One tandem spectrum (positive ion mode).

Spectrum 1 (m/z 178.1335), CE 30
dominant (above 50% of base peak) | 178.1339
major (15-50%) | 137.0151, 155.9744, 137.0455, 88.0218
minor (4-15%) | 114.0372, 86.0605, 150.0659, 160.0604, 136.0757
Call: No confident match or formula. RT = 403 s

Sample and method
Organism or sample type: Mus musculus
MS platform: Thermo Q Exactive Orbitrap
This injection: material: kidney; method: positive mode; time: day 21 after surgery; treatment: unilateral ischemia-reperfusion (UIR); strain: C57BL/6; chromatography: Reversed phase; ACQUITY UPLC® HSS T3 column
Data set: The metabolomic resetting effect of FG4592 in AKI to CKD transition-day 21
